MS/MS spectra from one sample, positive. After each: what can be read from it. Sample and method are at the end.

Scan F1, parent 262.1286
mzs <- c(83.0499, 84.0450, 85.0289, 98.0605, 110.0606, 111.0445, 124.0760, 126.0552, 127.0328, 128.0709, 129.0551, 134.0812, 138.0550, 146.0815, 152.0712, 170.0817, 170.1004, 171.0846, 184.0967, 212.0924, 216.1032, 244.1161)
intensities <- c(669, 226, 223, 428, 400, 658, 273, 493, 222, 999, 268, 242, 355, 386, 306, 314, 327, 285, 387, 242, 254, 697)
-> Likely formula C11H19NO6 ([M+H]+, ion C11H20NO6+). Confidence 0.73. Retention time: 1.0 min.
Peak assignments: m/z 83.0499 C5H7O+ | m/z 84.0450 C4H6NO+ | m/z 85.0289 C4H5O2+ | m/z 98.0605 C5H8NO+ | m/z 110.0606 C6H8NO+ | m/z 111.0445 C6H7O2+ | m/z 124.0760 C7H10NO+ | m/z 126.0552 C6H8NO2+ | m/z 128.0709 C6H10NO2+ | m/z 129.0551 C6H9O3+ | m/z 134.0812 C5H12NO3+ | m/z 138.0550 C7H8NO2+ | m/z 146.0815 C6H12NO3+ | m/z 152.0712 C8H10NO2+ | m/z 170.0817 C8H12NO3+ | m/z 184.0967 C9H14NO3+ | m/z 212.0924 C10H14NO4+

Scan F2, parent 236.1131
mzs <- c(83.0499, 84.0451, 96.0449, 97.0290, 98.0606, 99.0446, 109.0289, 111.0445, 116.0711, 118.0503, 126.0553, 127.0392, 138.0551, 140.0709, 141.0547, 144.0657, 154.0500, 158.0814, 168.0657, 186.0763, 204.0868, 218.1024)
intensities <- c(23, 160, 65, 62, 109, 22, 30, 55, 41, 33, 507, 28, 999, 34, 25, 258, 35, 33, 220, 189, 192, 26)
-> [M+H]+ of C9H17NO6; probably Methyl 2-acetamido-2-deoxy-glucopyranoside, COC1OC(CO)C(O)C(O)C1NC(C)=O or a near isomer. Class: Organooxygen compounds. Confidence 0.77. Retention time: 0.9 min.
Peak assignments: m/z 84.0451 C4H6NO+ | m/z 96.0449 C5H6NO+ | m/z 97.0290 C5H5O2+ | m/z 98.0606 C5H8NO+ | m/z 111.0445 C6H7O2+ | m/z 116.0711 C5H10NO2+ | m/z 126.0553 C6H8NO2+ | m/z 138.0551 C7H8NO2+ | m/z 144.0657 C6H10NO3+ | m/z 168.0657 C8H10NO3+ | m/z 186.0763 C8H12NO4+ | m/z 204.0868 C8H14NO5+

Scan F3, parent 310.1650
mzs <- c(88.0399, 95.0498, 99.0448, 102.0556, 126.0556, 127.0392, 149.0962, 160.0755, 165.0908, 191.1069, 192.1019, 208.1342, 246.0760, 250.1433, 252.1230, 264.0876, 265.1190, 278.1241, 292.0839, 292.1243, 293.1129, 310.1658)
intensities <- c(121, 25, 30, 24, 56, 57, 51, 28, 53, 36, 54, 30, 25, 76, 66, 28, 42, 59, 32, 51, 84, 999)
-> Best ion formula, uncertain: C16H24NO5+. Confidence 0.75. Retention time: 1.3 min.
Peak assignments: m/z 88.0399 C3H6NO2+ | m/z 95.0498 C6H7O+ | m/z 99.0448 C5H7O2+ | m/z 102.0556 C4H8NO2+ | m/z 126.0556 C6H8NO2+ | m/z 127.0392 C6H7O3+ | m/z 149.0962 C10H13O+ | m/z 160.0755 C10H10NO+ | m/z 165.0908 C10H13O2+ | m/z 191.1069 C12H15O2+ | m/z 192.1019 C11H14NO2+ | m/z 208.1342 C12H18NO2+ | m/z 252.1230 C13H18NO4+ | m/z 310.1658 precursor

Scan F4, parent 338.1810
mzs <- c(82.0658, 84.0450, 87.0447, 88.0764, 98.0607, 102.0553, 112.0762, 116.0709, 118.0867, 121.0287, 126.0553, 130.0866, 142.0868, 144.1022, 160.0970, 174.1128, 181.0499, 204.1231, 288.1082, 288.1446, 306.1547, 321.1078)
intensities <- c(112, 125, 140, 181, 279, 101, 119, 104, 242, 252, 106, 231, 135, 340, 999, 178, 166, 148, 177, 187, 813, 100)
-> Losses from the precursor: CH4O to 306.1547. Small ions: 174.1128 C8H16NO3+, 160.0970 C7H14NO3+, 144.1022 C7H14NO2+, 142.0868 C7H12NO2+, 130.0866 C6H12NO2+, 126.0553 C6H8NO2+, 118.0867 C5H12NO2+, 116.0709 C5H10NO2+, 112.0762 C6H10NO+, 102.0553 C4H8NO2+, 98.0607 C5H8NO+, 88.0764 C4H10NO+, 87.0447 C4H7O2+, 84.0450 C4H6NO+, 82.0658 C5H8N+. No confident formula. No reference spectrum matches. Retention time: 1.1 min.

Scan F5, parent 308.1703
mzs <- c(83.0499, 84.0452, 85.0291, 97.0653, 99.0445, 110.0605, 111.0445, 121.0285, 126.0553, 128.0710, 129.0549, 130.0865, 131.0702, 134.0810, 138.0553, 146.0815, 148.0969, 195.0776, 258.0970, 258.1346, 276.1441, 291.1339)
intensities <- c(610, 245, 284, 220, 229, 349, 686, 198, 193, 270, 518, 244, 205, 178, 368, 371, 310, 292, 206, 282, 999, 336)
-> Best ion formula, uncertain: C13H26NO7+. A better scan would help confirm this. Confidence 0.71. Retention time: 1.2 min.
Peak assignments: m/z 83.0499 C5H7O+ | m/z 84.0452 C4H6NO+ | m/z 85.0291 C4H5O2+ | m/z 97.0653 C6H9O+ | m/z 99.0445 C5H7O2+ | m/z 110.0605 C6H8NO+ | m/z 111.0445 C6H7O2+ | m/z 121.0285 C7H5O2+ | m/z 126.0553 C6H8NO2+ | m/z 128.0710 C6H10NO2+ | m/z 129.0549 C6H9O3+ | m/z 130.0865 C6H12NO2+ | m/z 131.0702 C6H11O3+ | m/z 134.0810 C5H12NO3+ | m/z 138.0553 C7H8NO2+ | m/z 146.0815 C6H12NO3+ | m/z 148.0969 C6H14NO3+ | m/z 258.1346 C12H20NO5+

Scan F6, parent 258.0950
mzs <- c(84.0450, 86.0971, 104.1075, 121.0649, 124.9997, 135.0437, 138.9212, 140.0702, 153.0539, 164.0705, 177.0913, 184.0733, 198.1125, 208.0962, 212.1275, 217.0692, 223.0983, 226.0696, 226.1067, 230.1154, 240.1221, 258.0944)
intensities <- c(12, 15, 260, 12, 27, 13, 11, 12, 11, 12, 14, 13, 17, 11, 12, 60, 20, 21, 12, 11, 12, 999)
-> [M+Na]+ of C9H17NO6; probably Methyl 2-acetamido-2-deoxy-glucopyranoside, COC1OC(CO)C(O)C(O)C1NC(C)=O or a near isomer. Class: Organooxygen compounds. Another ion of the same compound would help confirm this. Confidence 0.72. Retention time: 0.7 min.
Peak assignments: m/z 84.0450 C4H6NO+ | m/z 86.0971 C5H12N+ | m/z 104.1075 C5H14NO+ | m/z 121.0649 C8H9O+ | m/z 135.0437 C8H7O2+ | m/z 140.0702 C7H10NO2+ | m/z 164.0705 C9H10NO2+ | m/z 217.0692 C7H14NaO6+ | m/z 226.0696 C8H13NNaO5+ | m/z 258.0944 precursor

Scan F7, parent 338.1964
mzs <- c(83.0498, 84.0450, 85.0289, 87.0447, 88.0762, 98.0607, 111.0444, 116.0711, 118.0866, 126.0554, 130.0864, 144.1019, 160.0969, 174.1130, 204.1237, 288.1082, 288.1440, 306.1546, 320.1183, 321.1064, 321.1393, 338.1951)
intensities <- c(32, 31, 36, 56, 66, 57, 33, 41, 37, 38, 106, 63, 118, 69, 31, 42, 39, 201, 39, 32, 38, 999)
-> Small ions: 174.1130 C8H16NO3+, 130.0864 C6H12NO2+, 126.0554 C6H8NO2+, 118.0866 C5H12NO2+, 116.0711 C5H10NO2+, 111.0444 C6H7O2+, 98.0607 C5H8NO+, 88.0762 C4H10NO+, 87.0447 C4H7O2+, 85.0289 C4H5O2+, 84.0450 C4H6NO+, 83.0498 C5H7O+. Possible markers: 84.0450 (glutamate or glutamine fragment). No confident formula. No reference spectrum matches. Retention time: 0.7 min.

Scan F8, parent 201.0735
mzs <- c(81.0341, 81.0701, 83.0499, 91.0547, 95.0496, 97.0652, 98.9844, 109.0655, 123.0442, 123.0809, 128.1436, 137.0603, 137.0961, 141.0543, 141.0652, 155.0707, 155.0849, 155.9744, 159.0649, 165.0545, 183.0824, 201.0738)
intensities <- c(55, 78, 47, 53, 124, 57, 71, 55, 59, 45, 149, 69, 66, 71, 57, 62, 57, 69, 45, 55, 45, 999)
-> Best ion formula, uncertain: C7H14NaO5+. A better scan would help confirm this. Retention time: 0.8 min.

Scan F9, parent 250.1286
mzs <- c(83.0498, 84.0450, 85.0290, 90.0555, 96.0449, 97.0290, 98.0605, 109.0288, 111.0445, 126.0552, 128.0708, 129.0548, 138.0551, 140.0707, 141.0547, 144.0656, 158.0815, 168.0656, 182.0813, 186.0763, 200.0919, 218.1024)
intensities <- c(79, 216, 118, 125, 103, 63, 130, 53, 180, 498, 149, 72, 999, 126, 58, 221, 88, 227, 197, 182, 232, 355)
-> Tentatively COC1OC(CO)C(OC)C(O)C1NC(C)=O or a related isomer (C10H19NO6, [M+H]+). Class: Organooxygen compounds. Confidence 0.50. Retention time: 1.0 min.
Peak assignments: m/z 83.0498 C5H7O+ | m/z 84.0450 C4H6NO+ | m/z 85.0290 C4H5O2+ | m/z 90.0555 C3H8NO2+ | m/z 96.0449 C5H6NO+ | m/z 97.0290 C5H5O2+ | m/z 98.0605 C5H8NO+ | m/z 109.0288 C6H5O2+ | m/z 111.0445 C6H7O2+ | m/z 126.0552 C6H8NO2+ | m/z 128.0708 C6H10NO2+ | m/z 129.0548 C6H9O3+ | m/z 138.0551 C7H8NO2+ | m/z 140.0707 C7H10NO2+ | m/z 141.0547 C7H9O3+ | m/z 144.0656 C6H10NO3+ | m/z 158.0815 C7H12NO3+ | m/z 168.0656 C8H10NO3+ | m/z 182.0813 C9H12NO3+ | m/z 186.0763 C8H12NO4+ | m/z 200.0919 C9H14NO4+ | m/z 218.1024 C9H16NO5+

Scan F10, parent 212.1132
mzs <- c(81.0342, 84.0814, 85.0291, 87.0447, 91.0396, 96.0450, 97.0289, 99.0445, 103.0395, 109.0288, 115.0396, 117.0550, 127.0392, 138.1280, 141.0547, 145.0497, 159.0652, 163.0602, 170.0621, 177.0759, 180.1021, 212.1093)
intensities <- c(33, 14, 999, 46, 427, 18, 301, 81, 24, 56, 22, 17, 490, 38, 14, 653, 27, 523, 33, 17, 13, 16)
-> Tentatively Methyl beta-galactoside, COC1OC(CO)C(O)C(O)C1O or a related isomer (C7H14O6, [M+NH4]+). Class: Organooxygen compounds. Confidence 0.51. Retention time: 0.7 min.
Ranked candidates for C7H14O6 [M+NH4]+: Methyl beta-galactoside, COC1OC(CO)C(O)C(O)C1O 51% | 1-(5-hydroxy-4-methoxy-1,3-dioxan-2-yl)ethane-1,2-diol, COC1OC(C(O)CO)OCC1O 11% | none of these 38%
Peak assignments: m/z 85.0291 C4H5O2+ | m/z 87.0447 C4H7O2+ | m/z 91.0396 C3H7O3+ | m/z 97.0289 C5H5O2+ | m/z 99.0445 C5H7O2+ | m/z 109.0288 C6H5O2+ | m/z 127.0392 C6H7O3+ | m/z 145.0497 C6H9O4+ | m/z 163.0602 C6H11O5+

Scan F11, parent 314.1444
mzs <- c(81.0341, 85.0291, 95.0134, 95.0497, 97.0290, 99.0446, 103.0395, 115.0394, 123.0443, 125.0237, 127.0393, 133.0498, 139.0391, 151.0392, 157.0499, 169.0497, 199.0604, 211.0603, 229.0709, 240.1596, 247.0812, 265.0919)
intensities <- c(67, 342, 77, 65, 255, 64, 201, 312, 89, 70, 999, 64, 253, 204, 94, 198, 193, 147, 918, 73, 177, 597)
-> Tentatively COC(=O)C1(OC)CC(O)C(O)C(C(O)C(O)CO)O1 or a related isomer (C11H20O9, [M+NH4]+). Class: Organooxygen compounds. Confidence 0.50. Retention time: 1.1 min.
Ranked candidates for C11H20O9 [M+NH4]+: COC(=O)C1(OC)CC(O)C(O)C(C(O)C(O)CO)O1 20% | none of these 80%
Peak assignments: m/z 81.0341 C5H5O+ | m/z 85.0291 C4H5O2+ | m/z 95.0134 C5H3O2+ | m/z 95.0497 C6H7O+ | m/z 97.0290 C5H5O2+ | m/z 99.0446 C5H7O2+ | m/z 103.0395 C4H7O3+ | m/z 115.0394 C5H7O3+ | m/z 123.0443 C7H7O2+ | m/z 125.0237 C6H5O3+ | m/z 127.0393 C6H7O3+ | m/z 133.0498 C5H9O4+ | m/z 139.0391 C7H7O3+ | m/z 151.0392 C8H7O3+ | m/z 157.0499 C7H9O4+ | m/z 169.0497 C8H9O4+ | m/z 199.0604 C9H11O5+ | m/z 211.0603 C10H11O5+ | m/z 229.0709 C10H13O6+ | m/z 247.0812 C10H15O7+ | m/z 265.0919 C10H17O8+

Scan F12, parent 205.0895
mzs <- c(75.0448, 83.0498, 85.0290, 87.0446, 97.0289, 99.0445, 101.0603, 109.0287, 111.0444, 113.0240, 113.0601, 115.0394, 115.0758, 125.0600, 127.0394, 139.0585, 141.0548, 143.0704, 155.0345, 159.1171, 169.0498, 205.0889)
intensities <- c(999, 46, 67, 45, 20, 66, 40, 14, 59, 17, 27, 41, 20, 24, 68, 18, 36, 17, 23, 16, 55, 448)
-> Tentative formulas, best first: C9H17O3S+ (89% of fragment height). If C9H17O3S+: fragments: 127.0394 C6H7O3+, 115.0394 C5H7O3+, 111.0444 C6H7O2+, 99.0445 C5H7O2+, 87.0446 C4H7O2+, 85.0290 C4H5O2+, 83.0498 C5H7O+, 75.0448 C3H7O2+. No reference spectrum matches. Retention time: 1.0 min.

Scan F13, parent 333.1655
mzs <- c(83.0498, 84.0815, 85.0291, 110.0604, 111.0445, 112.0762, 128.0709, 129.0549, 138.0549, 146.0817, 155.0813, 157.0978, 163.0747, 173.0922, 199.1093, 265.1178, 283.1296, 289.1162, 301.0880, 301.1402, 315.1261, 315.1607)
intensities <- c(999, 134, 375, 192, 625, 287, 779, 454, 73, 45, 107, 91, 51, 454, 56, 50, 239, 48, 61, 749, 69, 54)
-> Likely formula C14H24N2O7 ([M+H]+, ion C14H25N2O7+). Confidence 0.76. Retention time: 1.2 min.
Peak assignments: m/z 83.0498 C5H7O+ | m/z 84.0815 C5H10N+ | m/z 85.0291 C4H5O2+ | m/z 110.0604 C6H8NO+ | m/z 111.0445 C6H7O2+ | m/z 112.0762 C6H10NO+ | m/z 128.0709 C6H10NO2+ | m/z 129.0549 C6H9O3+ | m/z 138.0549 C7H8NO2+ | m/z 146.0817 C6H12NO3+ | m/z 155.0813 C7H11N2O2+ | m/z 157.0978 C7H13N2O2+ | m/z 173.0922 C7H13N2O3+ | m/z 199.1093 C9H15N2O3+ | m/z 283.1296 C13H19N2O5+ | m/z 301.1402 C13H21N2O6+

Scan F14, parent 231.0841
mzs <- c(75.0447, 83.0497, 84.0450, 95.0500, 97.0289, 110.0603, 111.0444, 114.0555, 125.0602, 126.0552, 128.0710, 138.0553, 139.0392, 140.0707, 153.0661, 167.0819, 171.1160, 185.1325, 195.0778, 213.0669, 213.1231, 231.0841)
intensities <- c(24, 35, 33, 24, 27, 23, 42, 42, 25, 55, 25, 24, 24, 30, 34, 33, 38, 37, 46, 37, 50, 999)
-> Likely formula C8H16O6 ([M+Na]+, ion C8H16NaO6+). Retention time: 1.0 min.

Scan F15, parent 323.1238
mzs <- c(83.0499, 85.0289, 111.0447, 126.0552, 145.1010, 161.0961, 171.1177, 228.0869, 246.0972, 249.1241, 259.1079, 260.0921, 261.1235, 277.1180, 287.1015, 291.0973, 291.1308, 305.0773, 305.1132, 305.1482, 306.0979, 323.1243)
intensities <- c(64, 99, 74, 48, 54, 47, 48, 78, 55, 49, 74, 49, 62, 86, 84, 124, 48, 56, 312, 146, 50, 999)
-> Likely formula C15H18N2O6 ([M+H]+, ion C15H19N2O6+). Confidence 0.71. Retention time: 1.3 min.
Ranked candidates for C15H18N2O6 [M+H]+: O=C(O)C1=NC(C(=O)O)CC(C=CN2CCCCC2C(=O)O)=C1 (in silico) 7% | Dietziamide B, CC=C1NC(=O)C(C(C2=C(O)C(=CC)NC2=O)C(O)CO)=C1O 6% | none of these 87%
Peak assignments: m/z 83.0499 C5H7O+ | m/z 85.0289 C4H5O2+ | m/z 111.0447 C6H7O2+ | m/z 126.0552 C6H8NO2+ | m/z 145.1010 C11H13+ | m/z 161.0961 C11H13O+ | m/z 171.1177 C13H15+ | m/z 228.0869 C10H14NO5+ | m/z 246.0972 C10H16NO6+ | m/z 249.1241 C13H17N2O3+ | m/z 259.1079 C14H15N2O3+ | m/z 260.0921 C14H14NO4+ | m/z 261.1235 C14H17N2O3+ | m/z 305.1132 C15H17N2O5+ | m/z 306.0979 C15H16NO6+ | m/z 323.1243 precursor

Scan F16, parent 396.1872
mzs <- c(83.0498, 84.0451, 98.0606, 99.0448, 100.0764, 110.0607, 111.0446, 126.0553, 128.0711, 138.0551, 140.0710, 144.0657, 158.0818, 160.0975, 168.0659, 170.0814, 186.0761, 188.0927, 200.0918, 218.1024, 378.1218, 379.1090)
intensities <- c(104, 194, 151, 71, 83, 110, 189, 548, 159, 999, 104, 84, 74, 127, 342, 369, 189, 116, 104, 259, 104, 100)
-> Tentatively COC1OC(C)C(OC2OC(CO)C(O)C(OC)C2NC(C)=O)C(O)C1O or a related isomer (C16H29NO10, [M+H]+). Class: Organooxygen compounds. Confidence 0.51. Retention time: 1.1 min.
Peak assignments: m/z 83.0498 C5H7O+ | m/z 84.0451 C4H6NO+ | m/z 98.0606 C5H8NO+ | m/z 99.0448 C5H7O2+ | m/z 100.0764 C5H10NO+ | m/z 110.0607 C6H8NO+ | m/z 111.0446 C6H7O2+ | m/z 126.0553 C6H8NO2+ | m/z 128.0711 C6H10NO2+ | m/z 138.0551 C7H8NO2+ | m/z 140.0710 C7H10NO2+ | m/z 144.0657 C6H10NO3+ | m/z 158.0818 C7H12NO3+ | m/z 160.0975 C7H14NO3+ | m/z 168.0659 C8H10NO3+ | m/z 170.0814 C8H12NO3+ | m/z 186.0761 C8H12NO4+ | m/z 188.0927 C8H14NO4+ | m/z 200.0918 C9H14NO4+ | m/z 218.1024 C9H16NO5+

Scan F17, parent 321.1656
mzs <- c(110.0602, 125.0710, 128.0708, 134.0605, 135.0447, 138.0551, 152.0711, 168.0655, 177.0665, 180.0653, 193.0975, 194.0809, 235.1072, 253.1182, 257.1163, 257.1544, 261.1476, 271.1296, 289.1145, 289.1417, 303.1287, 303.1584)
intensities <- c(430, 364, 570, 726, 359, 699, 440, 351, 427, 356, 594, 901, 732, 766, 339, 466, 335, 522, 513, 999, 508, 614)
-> Likely formula C13H24N2O7 ([M+H]+, ion C13H25N2O7+). Confidence 0.86. Retention time: 0.8 min.
Peak assignments: m/z 110.0602 C6H8NO+ | m/z 125.0710 C6H9N2O+ | m/z 128.0708 C6H10NO2+ | m/z 134.0605 C8H8NO+ | m/z 135.0447 C8H7O2+ | m/z 138.0551 C7H8NO2+ | m/z 152.0711 C8H10NO2+ | m/z 168.0655 C8H10NO3+ | m/z 193.0975 C10H13N2O2+ | m/z 271.1296 C12H19N2O5+

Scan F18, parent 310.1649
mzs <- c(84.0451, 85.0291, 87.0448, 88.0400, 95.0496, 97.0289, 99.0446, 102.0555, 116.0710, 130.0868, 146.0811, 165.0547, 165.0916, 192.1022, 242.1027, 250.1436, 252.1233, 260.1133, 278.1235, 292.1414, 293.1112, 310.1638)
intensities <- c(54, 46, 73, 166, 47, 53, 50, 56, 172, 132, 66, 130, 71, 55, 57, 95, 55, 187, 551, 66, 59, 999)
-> Losses from the precursor: C2H4O2 to 250.1436, C5H8 to 242.1027. Small ions: 146.0811 C6H12NO3+, 130.0868 C6H12NO2+, 116.0710 C5H10NO2+, 102.0555 C4H8NO2+, 99.0446 C5H7O2+, 97.0289 C5H5O2+, 95.0496 C6H7O+, 88.0400 C3H6NO2+, 87.0448 C4H7O2+, 85.0291 C4H5O2+, 84.0451 C4H6NO+. No confident formula. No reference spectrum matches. Retention time: 0.8 min.

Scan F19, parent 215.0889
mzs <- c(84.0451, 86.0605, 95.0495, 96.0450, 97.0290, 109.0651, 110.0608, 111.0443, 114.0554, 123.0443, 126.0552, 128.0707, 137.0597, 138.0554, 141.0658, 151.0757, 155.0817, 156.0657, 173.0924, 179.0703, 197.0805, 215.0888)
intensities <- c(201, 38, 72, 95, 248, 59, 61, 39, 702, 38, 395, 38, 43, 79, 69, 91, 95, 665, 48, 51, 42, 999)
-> Best ion formula, uncertain: C8H16NaO5+. A better scan would help confirm this. Much of the strong signal is not assigned to this ion. Retention time: 1.0 min.

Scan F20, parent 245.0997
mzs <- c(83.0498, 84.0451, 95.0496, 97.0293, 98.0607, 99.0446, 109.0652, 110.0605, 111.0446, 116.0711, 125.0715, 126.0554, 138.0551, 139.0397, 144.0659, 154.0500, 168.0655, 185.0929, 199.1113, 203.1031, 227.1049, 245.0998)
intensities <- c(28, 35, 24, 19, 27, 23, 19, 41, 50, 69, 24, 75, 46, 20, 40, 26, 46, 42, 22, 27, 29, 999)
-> Best ion formula, uncertain: C9H18NaO6+. A better scan would help confirm this. Retention time: 0.9 min.

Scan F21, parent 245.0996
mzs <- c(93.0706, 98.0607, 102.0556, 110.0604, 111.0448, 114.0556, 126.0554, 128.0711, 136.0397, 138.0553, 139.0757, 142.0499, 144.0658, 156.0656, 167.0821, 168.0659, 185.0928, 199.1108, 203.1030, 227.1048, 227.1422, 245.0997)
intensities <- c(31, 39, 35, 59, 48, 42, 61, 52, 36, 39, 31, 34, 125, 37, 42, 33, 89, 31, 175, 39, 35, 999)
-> Best ion formula, uncertain: C9H18NaO6+. A better scan would help confirm this. Retention time: 1.3 min.

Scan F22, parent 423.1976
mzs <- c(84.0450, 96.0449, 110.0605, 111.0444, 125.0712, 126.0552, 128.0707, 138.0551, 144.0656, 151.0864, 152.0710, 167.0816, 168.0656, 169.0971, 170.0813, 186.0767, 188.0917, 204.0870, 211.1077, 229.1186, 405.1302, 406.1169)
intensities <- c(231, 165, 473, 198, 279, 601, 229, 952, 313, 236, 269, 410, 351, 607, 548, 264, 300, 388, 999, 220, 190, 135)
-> Best ion formula, uncertain: C17H31N2O10+. Confidence 0.56. Retention time: 1.0 min.
Peak assignments: m/z 84.0450 C4H6NO+ | m/z 96.0449 C5H6NO+ | m/z 110.0605 C6H8NO+ | m/z 111.0444 C6H7O2+ | m/z 125.0712 C6H9N2O+ | m/z 126.0552 C6H8NO2+ | m/z 128.0707 C6H10NO2+ | m/z 138.0551 C7H8NO2+ | m/z 144.0656 C6H10NO3+ | m/z 151.0864 C8H11N2O+ | m/z 152.0710 C8H10NO2+ | m/z 167.0816 C8H11N2O2+ | m/z 168.0656 C8H10NO3+ | m/z 169.0971 C8H13N2O2+ | m/z 170.0813 C8H12NO3+ | m/z 186.0767 C8H12NO4+ | m/z 188.0917 C8H14NO4+ | m/z 204.0870 C8H14NO5+ | m/z 211.1077 C10H15N2O3+ | m/z 229.1186 C10H17N2O4+

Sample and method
Source given for the study: environmental samples
MS platform: Q Exactive
Preparation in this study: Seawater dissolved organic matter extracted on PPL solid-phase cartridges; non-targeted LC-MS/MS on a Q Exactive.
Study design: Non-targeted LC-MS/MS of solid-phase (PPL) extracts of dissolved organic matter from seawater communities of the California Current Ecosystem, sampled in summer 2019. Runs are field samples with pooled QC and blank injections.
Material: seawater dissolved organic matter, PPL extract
Extract: PPL solid-phase extraction
Setting: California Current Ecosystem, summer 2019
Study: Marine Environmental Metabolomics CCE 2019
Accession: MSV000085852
